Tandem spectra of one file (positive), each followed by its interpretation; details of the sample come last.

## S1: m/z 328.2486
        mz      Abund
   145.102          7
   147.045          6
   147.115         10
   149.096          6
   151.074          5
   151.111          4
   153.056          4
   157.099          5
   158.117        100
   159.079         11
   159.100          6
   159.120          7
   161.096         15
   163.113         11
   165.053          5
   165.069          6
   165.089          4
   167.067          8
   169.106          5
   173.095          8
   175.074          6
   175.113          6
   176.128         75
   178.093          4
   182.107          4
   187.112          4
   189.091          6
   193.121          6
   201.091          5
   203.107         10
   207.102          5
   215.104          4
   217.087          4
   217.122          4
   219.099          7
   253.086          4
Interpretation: Tentatively CC(C)CC1NC(=O)CCCCCCCC(C)OC(=O)CC1O or a related isomer (C18H33NO4, [M+H]+). Retention time: 6.6 min.
Peak formulas, by exact mass: m/z 149.096 C10H13O+; m/z 151.074 C9H11O2+; m/z 151.111 C10H15O+; m/z 158.117 C8H16NO2+; m/z 159.079 C11H11O+; m/z 161.096 C11H13O+; m/z 173.095 C12H13O+; m/z 175.074 C11H11O2+; m/z 176.128 C8H18NO3+

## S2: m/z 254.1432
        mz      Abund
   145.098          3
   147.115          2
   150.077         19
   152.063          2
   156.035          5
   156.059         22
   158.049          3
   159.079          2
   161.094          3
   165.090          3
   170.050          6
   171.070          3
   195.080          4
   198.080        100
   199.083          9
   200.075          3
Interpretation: [M+H]+ of C11H19N5S, probably Irgarol, CSc1nc(NC2CC2)nc(NC(C)(C)C)n1. Retention time: 6.8 min.
Chance of each structure for C11H19N5S [M+H]+: Irgarol, CSc1nc(NC2CC2)nc(NC(C)(C)C)n1: 0.75; C=CCNc1nc(NC(C)(C)C)nc(SC)n1 (in silico): 0.05; other: 0.20
Peak formulas, by exact mass: m/z 150.077 C6H8N5+; m/z 156.059 C6H10N3S+; m/z 198.080 C7H12N5S+ from *Nc1nc(NC2CC2)nc(SC)n1

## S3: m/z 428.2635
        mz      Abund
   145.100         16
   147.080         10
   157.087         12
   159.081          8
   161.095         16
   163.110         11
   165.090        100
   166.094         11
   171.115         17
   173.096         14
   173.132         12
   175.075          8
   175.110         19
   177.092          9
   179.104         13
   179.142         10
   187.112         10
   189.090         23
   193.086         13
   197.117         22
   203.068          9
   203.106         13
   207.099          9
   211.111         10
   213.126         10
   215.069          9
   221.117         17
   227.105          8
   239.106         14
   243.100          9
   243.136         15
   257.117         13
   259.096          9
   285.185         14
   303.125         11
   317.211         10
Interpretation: Small ions: 173.132 C13H17+, 145.100 C11H13+. Retention time: 7.4 min.

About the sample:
Organism or sample type: Synechococcus sp.
Acquired on: maXis
Sample: extract: PPL solid phase extract in 50% methanol; method: positive mode, MS2, maXis; material: seawater DOM plus 45 ug algae extract (high algae proportion)
Project: DOM LCMS Interlab Ring Trial - Lab 10
